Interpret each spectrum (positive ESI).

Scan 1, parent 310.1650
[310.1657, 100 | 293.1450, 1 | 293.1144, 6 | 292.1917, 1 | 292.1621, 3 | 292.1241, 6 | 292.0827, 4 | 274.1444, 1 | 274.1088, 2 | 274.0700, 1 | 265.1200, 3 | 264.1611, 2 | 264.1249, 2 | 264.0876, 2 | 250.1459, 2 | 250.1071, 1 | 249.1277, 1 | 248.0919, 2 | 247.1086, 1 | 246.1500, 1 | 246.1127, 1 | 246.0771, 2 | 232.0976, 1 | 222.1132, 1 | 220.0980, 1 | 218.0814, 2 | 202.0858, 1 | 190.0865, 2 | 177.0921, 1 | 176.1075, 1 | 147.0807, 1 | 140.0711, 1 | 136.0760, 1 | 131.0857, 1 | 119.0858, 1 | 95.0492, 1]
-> Ion formula probably C16H24NO5+. Retention 1.9 min.

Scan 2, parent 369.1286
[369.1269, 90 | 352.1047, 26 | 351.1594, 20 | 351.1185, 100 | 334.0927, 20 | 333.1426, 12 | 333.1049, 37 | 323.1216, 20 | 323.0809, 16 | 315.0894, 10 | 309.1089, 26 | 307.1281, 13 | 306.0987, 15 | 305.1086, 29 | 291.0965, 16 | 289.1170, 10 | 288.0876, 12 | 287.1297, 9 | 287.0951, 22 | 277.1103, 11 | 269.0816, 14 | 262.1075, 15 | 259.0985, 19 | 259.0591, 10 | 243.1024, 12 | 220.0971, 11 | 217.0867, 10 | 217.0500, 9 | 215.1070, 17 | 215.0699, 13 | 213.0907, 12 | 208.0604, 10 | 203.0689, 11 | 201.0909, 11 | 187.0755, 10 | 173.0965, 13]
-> Neutral losses: H2O to 351.1185, H2O + NH3 to 334.0927. No confident formula. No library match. Retention 1.9 min.

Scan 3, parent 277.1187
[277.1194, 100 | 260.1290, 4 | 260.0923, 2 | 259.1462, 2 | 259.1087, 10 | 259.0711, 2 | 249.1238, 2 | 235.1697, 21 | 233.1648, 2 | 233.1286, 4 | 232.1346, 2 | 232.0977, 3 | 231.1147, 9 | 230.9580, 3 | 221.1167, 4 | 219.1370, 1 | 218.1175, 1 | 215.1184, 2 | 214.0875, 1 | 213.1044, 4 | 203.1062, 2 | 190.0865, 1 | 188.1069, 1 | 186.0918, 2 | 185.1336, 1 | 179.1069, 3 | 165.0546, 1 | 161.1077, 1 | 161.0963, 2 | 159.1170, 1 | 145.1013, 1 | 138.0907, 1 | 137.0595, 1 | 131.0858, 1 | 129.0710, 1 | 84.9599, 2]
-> Composition C14H17N2O4+; not identified further. This scan alone may not settle the call. Retention 1.9 min.

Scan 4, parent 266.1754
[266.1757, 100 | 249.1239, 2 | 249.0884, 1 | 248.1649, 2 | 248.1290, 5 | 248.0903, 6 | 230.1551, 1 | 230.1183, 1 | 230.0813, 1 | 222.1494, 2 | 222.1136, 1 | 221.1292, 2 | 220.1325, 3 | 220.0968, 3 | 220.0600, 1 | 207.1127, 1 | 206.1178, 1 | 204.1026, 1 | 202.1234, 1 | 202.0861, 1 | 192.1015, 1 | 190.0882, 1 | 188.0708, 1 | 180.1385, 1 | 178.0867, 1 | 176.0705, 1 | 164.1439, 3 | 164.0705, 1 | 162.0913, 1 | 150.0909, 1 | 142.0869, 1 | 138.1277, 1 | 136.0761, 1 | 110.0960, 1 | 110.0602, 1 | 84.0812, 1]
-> Ion formula probably C15H24NO3+. Retention 1.9 min.

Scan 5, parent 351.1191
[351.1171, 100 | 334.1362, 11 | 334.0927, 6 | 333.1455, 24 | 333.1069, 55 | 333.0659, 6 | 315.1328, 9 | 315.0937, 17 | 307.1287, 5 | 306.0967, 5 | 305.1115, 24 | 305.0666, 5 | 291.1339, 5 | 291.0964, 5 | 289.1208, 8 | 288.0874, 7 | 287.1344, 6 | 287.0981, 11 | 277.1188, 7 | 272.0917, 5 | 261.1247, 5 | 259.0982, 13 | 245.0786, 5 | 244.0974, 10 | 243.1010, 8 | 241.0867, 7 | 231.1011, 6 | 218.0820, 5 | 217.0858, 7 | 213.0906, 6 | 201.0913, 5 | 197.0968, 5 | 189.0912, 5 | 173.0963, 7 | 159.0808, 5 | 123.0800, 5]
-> Composition C16H19N2O7+; not identified further. This scan alone may not settle the call. Retention 1.9 min.

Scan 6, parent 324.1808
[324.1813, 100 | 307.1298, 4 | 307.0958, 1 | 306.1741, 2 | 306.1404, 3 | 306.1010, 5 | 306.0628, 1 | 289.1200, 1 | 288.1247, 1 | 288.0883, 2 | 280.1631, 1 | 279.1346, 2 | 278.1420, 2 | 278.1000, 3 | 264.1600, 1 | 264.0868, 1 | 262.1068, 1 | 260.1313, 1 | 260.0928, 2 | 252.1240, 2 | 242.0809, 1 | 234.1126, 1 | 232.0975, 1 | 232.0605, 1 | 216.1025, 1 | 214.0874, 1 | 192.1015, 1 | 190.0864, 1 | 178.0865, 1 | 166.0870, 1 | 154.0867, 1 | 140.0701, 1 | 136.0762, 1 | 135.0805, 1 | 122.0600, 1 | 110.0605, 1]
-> Ion formula probably C17H26NO5+. This scan alone may not settle the call. Retention 2.0 min.

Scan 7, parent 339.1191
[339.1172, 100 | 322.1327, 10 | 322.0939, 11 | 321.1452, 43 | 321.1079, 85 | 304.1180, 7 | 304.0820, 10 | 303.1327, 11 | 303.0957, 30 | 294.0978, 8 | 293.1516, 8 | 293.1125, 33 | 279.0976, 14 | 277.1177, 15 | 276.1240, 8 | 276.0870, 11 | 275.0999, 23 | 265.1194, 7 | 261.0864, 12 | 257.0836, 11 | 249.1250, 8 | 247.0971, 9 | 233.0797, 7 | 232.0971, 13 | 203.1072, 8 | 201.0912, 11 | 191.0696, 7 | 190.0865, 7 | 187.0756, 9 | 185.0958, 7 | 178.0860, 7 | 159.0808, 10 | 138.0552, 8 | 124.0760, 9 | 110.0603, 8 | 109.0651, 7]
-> Ion C15H19N2O7+, likely [M+H]+ of C15H18N2O7; structure open. Confidence 0.86. Retention 2.0 min.
Peak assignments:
  339.1172 precursor
  321.1079 C15H17N2O6+ (H2O lost)
  304.0820 C15H14NO6+ (H2O + NH3 lost)
  294.0978 C14H16NO6+ (CH3NO lost)
  293.1125 C14H17N2O5+ (CH2O2 lost)
  279.0976 C13H15N2O5+ (C2H4O2 lost)
  277.1177 C14H17N2O4+ (CH2O3 lost)
  276.0870 C14H14NO5+ (CH5NO2 lost)
  275.0999 C11H17NO7+•
  265.1194 C13H17N2O4+ (C2H2O3 lost)
  261.0864 C13H13N2O4+ (C2H6O3 lost)
  247.0971 C14H15O4+ (CH4N2O3 lost)
  232.0971 C13H14NO3+ (C2H5NO4 lost)
  203.1072 C13H15O2+ (C2H4N2O5 lost)
  201.0912 C13H13O2+ (C2H6N2O5 lost)
  191.0696 C11H11O3+ (C4H8N2O4 lost)
  190.0865 C11H12NO2+ (C4H7NO5 lost)
  187.0756 C12H11O2+ (C3H8N2O5 lost)
  185.0958 C13H13O+ (C2H6N2O6 lost)
  178.0860 C10H12NO2+ (C5H7NO5 lost)
  159.0808 C11H11O+ (C4H8N2O6 lost)
  138.0552 C7H8NO2+
  124.0760 C7H10NO+
  110.0603 C6H8NO+
  109.0651 C7H9O+

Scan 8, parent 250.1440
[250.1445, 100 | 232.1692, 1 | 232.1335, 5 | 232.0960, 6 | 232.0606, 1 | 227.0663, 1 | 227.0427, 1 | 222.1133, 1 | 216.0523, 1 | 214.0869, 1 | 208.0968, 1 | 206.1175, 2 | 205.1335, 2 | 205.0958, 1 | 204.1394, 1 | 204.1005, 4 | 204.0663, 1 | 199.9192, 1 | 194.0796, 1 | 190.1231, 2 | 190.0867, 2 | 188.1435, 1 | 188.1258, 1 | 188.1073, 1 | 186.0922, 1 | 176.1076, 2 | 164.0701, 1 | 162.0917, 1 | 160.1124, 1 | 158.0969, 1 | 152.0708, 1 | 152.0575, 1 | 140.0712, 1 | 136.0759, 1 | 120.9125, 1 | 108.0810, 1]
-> Composition C14H20NO3+; not identified further. Confidence 0.99. Retention 2.0 min.
Peak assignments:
  250.1445 precursor
  232.1335 C14H18NO2+ (H2O lost)
  222.1133 C12H16NO3+ (C2H4 lost)
  208.0968 C11H14NO3+ (C3H6 lost)
  206.1175 C12H16NO2+ (C2H4O lost)
  204.1394 C13H18NO+ (CH2O2 lost)
  190.1231 C12H16NO+ (C2H4O2 lost)
  190.0867 C11H12NO2+ (C3H8O lost)
  188.1435 C13H18N+ (CH2O3 lost)
  188.1073 C12H14NO+ (C2H6O2 lost)
  186.0922 C12H12NO+ (C2H8O2 lost)
  176.1076 C11H14NO+ (C3H6O2 lost)
  164.0701 C9H10NO2+ (C5H10O lost)
  162.0917 C10H12NO+ (C4H8O2 lost)
  160.1124 C11H14N+ (C3H6O3 lost)
  158.0969 C11H12N+ (C3H8O3 lost)
  152.0708 C8H10NO2+ (C6H10O lost)
  140.0712 C7H10NO2+ (C7H10O lost)
  136.0759 C8H10NO+ (C6H10O2 lost)
  108.0810 C7H10N+ (C7H10O3 lost)

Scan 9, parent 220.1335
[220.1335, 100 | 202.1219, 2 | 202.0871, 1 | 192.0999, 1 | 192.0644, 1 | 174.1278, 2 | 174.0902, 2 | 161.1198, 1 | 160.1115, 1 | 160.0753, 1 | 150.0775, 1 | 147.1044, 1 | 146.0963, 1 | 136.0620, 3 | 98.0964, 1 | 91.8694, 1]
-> Ion C13H18NO2+, likely [M+H]+ of C13H17NO2; structure open. Confidence 0.85. Retention 2.0 min.
Peak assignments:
  220.1335 precursor
  202.1219 C13H16NO+ (H2O lost)
  174.1278 C12H16N+ (CH2O2 lost)
  161.1198 C11H15N+•
  160.1115 C11H14N+ (C2H4O2 lost)
  160.0753 C10H10NO+ (C3H8O lost)
  147.1044 C10H13N+•
  146.0963 C10H12N+ (C3H6O2 lost)
  98.0964 C6H12N+ (C7H6O2 lost)

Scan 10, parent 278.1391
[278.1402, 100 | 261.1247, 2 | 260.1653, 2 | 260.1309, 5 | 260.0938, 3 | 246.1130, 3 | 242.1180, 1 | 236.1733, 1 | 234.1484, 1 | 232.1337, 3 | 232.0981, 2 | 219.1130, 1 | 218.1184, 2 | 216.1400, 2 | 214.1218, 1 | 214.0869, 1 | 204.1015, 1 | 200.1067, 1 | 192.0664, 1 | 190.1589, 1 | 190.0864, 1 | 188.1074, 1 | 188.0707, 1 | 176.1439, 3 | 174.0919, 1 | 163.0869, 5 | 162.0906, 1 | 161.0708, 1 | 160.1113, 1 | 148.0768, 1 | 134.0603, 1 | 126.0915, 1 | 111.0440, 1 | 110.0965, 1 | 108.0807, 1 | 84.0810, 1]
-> Ion C15H20NO4+, likely [M+H]+ of C15H19NO4; structure open. Confidence 0.78. Retention 2.0 min.
Peak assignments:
  278.1402 precursor
  246.1130 C14H16NO3+ (CH4O lost)
  242.1180 C15H16NO2+ (2 H2O lost)
  234.1484 C14H20NO2+ (CO2 lost)
  232.1337 C14H18NO2+ (CH2O2 lost)
  218.1184 C13H16NO2+ (C2H4O2 lost)
  214.0869 C13H12NO2+ (C2H8O2 lost)
  204.1015 C12H14NO2+ (C3H6O2 lost)
  200.1067 C13H14NO+ (C2H6O3 lost)
  192.0664 C10H10NO3+ (C5H10O lost)
  190.1589 C13H20N+ (C2O4 lost)
  190.0864 C11H12NO2+ (C4H8O2 lost)
  188.1074 C12H14NO+ (C3H6O3 lost)
  188.0707 C11H10NO2+ (C4H10O2 lost)
  176.1439 C12H18N+ (C3H2O4 lost)
  174.0919 C11H12NO+ (C4H8O3 lost)
  162.0906 C10H12NO+ (C5H8O3 lost)
  160.1113 C11H14N+ (C4H6O4 lost)
  134.0603 C8H8NO+ (C7H12O3 lost)
  126.0915 C7H12NO+ (C8H8O3 lost)
  111.0440 C6H7O2+ (C9H13NO2 lost)
  110.0965 C7H12N+ (C8H8O4 lost)
  108.0807 C7H10N+ (C8H10O4 lost)
  84.0810 C5H10N+ (C10H10O4 lost)

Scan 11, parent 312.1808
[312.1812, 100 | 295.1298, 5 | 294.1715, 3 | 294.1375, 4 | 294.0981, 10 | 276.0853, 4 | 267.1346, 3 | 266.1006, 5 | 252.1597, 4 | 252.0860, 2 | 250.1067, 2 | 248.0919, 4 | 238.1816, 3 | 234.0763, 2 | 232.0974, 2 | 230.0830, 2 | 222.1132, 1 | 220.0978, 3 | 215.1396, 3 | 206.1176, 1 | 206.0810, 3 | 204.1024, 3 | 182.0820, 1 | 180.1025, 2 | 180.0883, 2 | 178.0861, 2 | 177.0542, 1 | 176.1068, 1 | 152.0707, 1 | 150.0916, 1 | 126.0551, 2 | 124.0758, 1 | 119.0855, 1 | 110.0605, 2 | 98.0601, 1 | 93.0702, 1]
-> Composition C16H26NO5+; not identified further. Another ion of the same compound would help confirm this. Retention 2.1 min.

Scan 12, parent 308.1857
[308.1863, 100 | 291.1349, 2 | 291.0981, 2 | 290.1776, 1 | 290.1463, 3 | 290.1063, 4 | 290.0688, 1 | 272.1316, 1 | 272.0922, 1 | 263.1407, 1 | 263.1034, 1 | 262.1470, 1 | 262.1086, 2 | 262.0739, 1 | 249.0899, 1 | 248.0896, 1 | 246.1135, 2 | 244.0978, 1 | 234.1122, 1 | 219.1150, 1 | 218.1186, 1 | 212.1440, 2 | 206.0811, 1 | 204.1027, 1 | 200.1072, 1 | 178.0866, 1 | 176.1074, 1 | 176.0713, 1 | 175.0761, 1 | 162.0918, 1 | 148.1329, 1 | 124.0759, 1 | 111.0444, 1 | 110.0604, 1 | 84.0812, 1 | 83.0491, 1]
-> Ion formula probably C17H26NO4+. Retention 2.1 min.

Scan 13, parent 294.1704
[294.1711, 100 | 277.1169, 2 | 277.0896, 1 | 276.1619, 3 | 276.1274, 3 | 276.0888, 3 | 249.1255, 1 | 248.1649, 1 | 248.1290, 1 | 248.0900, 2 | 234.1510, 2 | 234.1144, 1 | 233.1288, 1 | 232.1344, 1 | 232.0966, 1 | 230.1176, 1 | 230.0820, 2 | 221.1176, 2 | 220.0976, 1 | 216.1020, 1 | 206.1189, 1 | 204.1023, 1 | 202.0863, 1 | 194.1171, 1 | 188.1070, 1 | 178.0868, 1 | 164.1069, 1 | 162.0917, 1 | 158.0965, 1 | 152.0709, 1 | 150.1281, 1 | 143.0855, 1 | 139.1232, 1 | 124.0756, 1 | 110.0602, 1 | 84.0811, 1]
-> Ion formula probably C16H24NO4+. Retention 2.1 min.

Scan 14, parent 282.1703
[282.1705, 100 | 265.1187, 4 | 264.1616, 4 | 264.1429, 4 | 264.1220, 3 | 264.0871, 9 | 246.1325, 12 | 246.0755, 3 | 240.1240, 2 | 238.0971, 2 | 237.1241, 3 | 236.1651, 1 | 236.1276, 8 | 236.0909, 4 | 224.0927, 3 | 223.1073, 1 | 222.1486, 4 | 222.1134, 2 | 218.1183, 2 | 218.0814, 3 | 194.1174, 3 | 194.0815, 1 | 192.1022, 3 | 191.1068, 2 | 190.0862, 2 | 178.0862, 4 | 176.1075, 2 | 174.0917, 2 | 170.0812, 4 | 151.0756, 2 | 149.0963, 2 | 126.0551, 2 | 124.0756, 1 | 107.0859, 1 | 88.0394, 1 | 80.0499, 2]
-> Ion C15H24NO4+, likely [M+H]+ of C15H23NO4; structure open. Confidence 0.88. Retention 2.1 min.
Peak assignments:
  282.1705 precursor
  240.1240 C12H18NO4+ (C3H6 lost)
  236.1651 C14H22NO2+ (CH2O2 lost)
  236.1276 C13H18NO3+ (C2H6O lost)
  224.0927 C11H14NO4+ (C4H10 lost)
  222.1486 C13H20NO2+ (C2H4O2 lost)
  222.1134 C12H16NO3+ (C3H8O lost)
  218.1183 C13H16NO2+ (C2H8O2 lost)
  194.1174 C11H16NO2+ (C4H8O2 lost)
  194.0815 C10H12NO3+ (C5H12O lost)
  192.1022 C11H14NO2+ (C4H10O2 lost)
  191.1068 C12H15O2+ (C3H9NO2 lost)
  178.0862 C10H12NO2+ (C5H12O2 lost)
  176.1075 C11H14NO+ (C4H10O3 lost)
  170.0812 C8H12NO3+ (C7H12O lost)
  151.0756 C9H11O2+ (C6H13NO2 lost)
  149.0963 C10H13O+ (C5H11NO3 lost)
  126.0551 C6H8NO2+ (C9H16O2 lost)
  124.0756 C7H10NO+ (C8H14O3 lost)
  107.0859 C8H11+ (C7H13NO4 lost)
  88.0394 C3H6NO2+ (C12H18O2 lost)
  80.0499 C5H6N+

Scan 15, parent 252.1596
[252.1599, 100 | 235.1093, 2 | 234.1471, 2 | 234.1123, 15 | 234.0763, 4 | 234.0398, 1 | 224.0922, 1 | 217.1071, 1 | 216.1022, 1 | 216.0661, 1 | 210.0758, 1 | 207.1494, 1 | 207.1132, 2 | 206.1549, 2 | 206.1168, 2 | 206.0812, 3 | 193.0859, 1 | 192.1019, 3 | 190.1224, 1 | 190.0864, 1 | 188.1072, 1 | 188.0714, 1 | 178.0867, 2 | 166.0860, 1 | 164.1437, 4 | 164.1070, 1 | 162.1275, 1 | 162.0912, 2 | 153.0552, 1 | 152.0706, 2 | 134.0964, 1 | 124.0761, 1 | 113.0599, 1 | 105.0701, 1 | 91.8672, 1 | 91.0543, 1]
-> Ion formula probably C14H22NO3+. Retention 2.1 min.

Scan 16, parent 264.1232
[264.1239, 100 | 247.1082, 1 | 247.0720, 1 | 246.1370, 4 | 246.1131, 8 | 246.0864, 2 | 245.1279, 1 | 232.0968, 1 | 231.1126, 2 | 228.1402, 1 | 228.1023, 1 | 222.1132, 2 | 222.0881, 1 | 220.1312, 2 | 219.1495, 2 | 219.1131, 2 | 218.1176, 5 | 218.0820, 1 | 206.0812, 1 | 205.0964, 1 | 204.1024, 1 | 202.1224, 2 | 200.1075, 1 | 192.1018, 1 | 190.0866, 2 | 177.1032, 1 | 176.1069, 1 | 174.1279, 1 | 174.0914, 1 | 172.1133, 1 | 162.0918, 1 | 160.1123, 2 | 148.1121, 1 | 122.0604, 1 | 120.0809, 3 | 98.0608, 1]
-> Ion C14H18NO4+, likely [M+H]+ of C14H17NO4; structure open. Confidence 0.85. Retention 2.1 min.
Peak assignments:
  264.1239 precursor
  246.1131 C14H16NO3+ (H2O lost)
  232.0968 C13H14NO3+ (CH4O lost)
  228.1023 C14H14NO2+ (2 H2O lost)
  222.1132 C12H16NO3+ (C2H2O lost)
  222.0881 C12H14O4+•
  218.1176 C13H16NO2+ (CH2O2 lost)
  218.0820 C12H12NO3+ (C2H6O lost)
  206.0812 C11H12NO3+ (C3H6O lost)
  204.1024 C12H14NO2+ (C2H4O2 lost)
  202.1224 C13H16NO+ (CH2O3 lost)
  200.1075 C13H14NO+ (CH2O2 + H2O lost)
  192.1018 C11H14NO2+ (C3H4O2 lost)
  190.0866 C11H12NO2+ (C3H6O2 lost)
  176.1069 C11H14NO+ (C3H4O3 lost)
  174.1279 C12H16N+ (C2H2O4 lost)
  174.0914 C11H12NO+ (C3H6O3 lost)
  162.0918 C10H12NO+ (C4H6O3 lost)
  160.1123 C11H14N+ (C3H4O4 lost)
  148.1121 C10H14N+ (C4H4O4 lost)
  122.0604 C7H8NO+ (C7H10O3 lost)
  120.0809 C8H10N+ (C6H8O4 lost)
  98.0608 C5H8NO+ (C9H10O3 lost)

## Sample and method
Source given for the study: environmental samples
MS platform: Q Exactive
Preparation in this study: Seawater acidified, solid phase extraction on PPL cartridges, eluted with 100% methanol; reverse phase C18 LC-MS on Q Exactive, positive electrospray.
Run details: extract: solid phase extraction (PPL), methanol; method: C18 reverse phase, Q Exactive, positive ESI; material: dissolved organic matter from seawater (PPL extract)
Title: Lab ETNP 2017 and 2018
Keywords: DOM, marine metabolomes
